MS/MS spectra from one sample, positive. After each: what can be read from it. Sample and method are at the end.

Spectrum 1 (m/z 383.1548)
strong (>30%): 97.0284 [C5H5O2+] 143.0701 [C7H11O3+] 85.0288 [C4H5O2+] 203.0915 [C9H15O5+ (loss of C6H12O6)] 127.0389 [C6H7O3+]
medium (5-30%): 103.0391 [C4H7O3+] 145.0504 [C6H9O4+] 185.0806 [C9H13O4+ (loss of C6H14O7)] 127.0767 113.0601 [C6H9O2+] 117.0542 [C5H9O3+] 109.0286 [C6H5O2+] 141.0543 [C7H9O3+] 99.0448 [C5H7O2+] 167.0694 [C9H11O3+] 144.0742 139.0757 [C8H11O2+] 115.0404 129.0559
weak (<5%): 173.0794 155.0711 69.0319 211.0553 204.0970 85.0657 98.0311 101.0588 229.0629
Annotation: Ion C15H27O11+, likely [M+H]+ of C15H26O11; structure open. (p = 0.72). Elutes at 0.3 min.

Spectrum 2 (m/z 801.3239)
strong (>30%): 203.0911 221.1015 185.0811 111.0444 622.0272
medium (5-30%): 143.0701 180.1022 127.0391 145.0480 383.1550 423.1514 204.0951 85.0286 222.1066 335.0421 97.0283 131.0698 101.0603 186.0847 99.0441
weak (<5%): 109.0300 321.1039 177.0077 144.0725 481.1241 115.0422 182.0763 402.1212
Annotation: Fragments with one fitting formula: 143.0701 C7H11O3+, 127.0391 C6H7O3+, 111.0444 C6H7O2+, 99.0441 C5H7O2+, 97.0283 C5H5O2+, 85.0286 C4H5O2+. Elutes at 0.4 min.

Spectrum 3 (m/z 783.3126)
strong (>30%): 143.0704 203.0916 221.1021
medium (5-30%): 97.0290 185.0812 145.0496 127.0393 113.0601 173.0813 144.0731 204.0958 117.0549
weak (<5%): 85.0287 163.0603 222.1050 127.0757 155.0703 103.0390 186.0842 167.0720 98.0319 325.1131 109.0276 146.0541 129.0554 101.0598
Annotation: Fragments with one fitting formula: 173.0813 C8H13O4+, 145.0496 C6H9O4+, 143.0704 C7H11O3+, 127.0393 C6H7O3+, 117.0549 C5H9O3+, 113.0601 C6H9O2+. Elutes at 0.4 min.

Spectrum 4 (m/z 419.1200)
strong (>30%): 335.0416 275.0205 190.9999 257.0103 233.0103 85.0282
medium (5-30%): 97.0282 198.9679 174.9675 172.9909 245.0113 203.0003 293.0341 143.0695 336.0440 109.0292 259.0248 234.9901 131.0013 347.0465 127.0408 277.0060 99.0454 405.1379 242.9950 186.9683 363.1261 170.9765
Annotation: Fragments with one fitting formula: 97.0282 C5H5O2+, 85.0282 C4H5O2+. Elutes at 0.4 min.

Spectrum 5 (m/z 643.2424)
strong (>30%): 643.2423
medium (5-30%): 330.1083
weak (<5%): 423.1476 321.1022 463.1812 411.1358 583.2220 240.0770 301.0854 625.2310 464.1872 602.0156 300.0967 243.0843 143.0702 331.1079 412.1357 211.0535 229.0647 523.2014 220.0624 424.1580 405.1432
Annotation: Neutral losses: H2O to 625.2310, C2H4O2 to 583.2220. Fragments with one fitting formula: 143.0702 C7H11O3+. Elutes at 0.4 min.

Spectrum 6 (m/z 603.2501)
strong (>30%): 143.0702 [C7H11O3+] 203.0923 [C9H15O5+] 97.0280 [C5H5O2+]
medium (5-30%): 185.0815 [C9H13O4+] 221.1040 85.0291 [C4H5O2+] 240.0768 127.0389 [C6H7O3+] 321.0985 249.0811 377.1153 155.0697 [C8H11O3+] 117.0559 144.0745 175.0296 395.1220 319.0734 481.1966 141.0642 145.0515
weak (<5%): 301.0847 173.0809 [C8H13O4+] 167.0713 [C9H11O3+]
Annotation: Tentative composition C24H43O17+. (p = 0.76). Elutes at 0.5 min.

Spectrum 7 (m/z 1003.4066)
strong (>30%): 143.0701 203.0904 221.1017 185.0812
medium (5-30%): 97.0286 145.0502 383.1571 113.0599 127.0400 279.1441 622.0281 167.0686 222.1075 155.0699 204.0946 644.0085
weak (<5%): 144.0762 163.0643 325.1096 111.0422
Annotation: Fragments with one fitting formula: 143.0701 C7H11O3+, 113.0599 C6H9O2+, 97.0286 C5H5O2+. Elutes at 0.8 min.

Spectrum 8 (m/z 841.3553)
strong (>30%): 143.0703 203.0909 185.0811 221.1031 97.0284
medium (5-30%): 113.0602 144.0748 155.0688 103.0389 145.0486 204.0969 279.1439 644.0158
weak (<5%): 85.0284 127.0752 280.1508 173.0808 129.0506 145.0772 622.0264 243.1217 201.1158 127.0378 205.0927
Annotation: Fragments with one fitting formula: 143.0703 C7H11O3+, 113.0602 C6H9O2+, 103.0389 C4H7O3+, 97.0284 C5H5O2+. Elutes at 0.9 min.

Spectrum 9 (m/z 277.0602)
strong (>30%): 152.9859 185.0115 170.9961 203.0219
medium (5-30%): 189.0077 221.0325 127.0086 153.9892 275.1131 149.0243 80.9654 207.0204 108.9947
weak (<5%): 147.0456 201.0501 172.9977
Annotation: Likely metal adduct ion. (p = 0.82). Elutes at 1.4 min.

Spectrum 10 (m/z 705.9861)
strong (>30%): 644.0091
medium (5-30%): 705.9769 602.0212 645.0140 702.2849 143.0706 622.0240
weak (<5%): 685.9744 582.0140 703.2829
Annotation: Fragments with one fitting formula: 143.0706 C7H11O3+. Elutes at 1.9 min.

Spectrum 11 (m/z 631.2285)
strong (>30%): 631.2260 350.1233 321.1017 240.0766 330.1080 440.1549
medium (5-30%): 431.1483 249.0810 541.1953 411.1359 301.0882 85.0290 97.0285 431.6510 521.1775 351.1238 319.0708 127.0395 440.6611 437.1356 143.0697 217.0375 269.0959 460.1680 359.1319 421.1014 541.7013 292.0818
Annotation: Fragments with one fitting formula: 127.0395 C6H7O3+, 97.0285 C5H5O2+. Elutes at 2.1 min.

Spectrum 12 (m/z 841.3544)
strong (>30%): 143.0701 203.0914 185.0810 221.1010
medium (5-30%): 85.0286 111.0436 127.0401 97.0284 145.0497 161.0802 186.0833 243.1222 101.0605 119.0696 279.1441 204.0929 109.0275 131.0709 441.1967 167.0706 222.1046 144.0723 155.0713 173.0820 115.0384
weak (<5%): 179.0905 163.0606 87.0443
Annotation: Fragments with one fitting formula: 173.0820 C9H9N4+, 167.0706 C9H11O3+, 145.0497 C6H9O4+, 143.0701 C7H11O3+, 97.0284 C5H5O2+, 85.0286 C4H5O2+. Elutes at 2.2 min.

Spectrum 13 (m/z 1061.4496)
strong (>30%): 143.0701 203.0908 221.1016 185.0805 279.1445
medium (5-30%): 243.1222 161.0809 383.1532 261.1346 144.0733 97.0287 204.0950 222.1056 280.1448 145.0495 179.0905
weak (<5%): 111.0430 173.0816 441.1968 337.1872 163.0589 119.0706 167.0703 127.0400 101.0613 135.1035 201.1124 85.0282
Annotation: Fragments with one fitting formula: 161.0809 C7H13O4+, 145.0495 C6H9O4+, 143.0701 C7H11O3+, 97.0287 C5H5O2+. Elutes at 2.2 min.

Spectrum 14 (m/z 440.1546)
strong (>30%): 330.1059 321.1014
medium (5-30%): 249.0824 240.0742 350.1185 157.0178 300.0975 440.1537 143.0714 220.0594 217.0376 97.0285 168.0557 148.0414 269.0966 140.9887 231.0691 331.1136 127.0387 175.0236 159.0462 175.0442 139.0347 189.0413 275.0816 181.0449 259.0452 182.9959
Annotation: Fragments with one fitting formula: 168.0557 C10H6N3+, 127.0387 C6H7O3+, 97.0285 C5H5O2+. Elutes at 2.2 min.

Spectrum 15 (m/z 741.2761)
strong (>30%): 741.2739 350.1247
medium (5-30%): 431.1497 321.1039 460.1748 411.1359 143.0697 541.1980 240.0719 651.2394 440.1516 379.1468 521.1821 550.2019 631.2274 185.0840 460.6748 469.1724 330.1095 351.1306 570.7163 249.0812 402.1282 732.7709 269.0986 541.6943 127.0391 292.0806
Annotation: Fragments with one fitting formula: 127.0391 C6H7O3+. Elutes at 2.3 min.
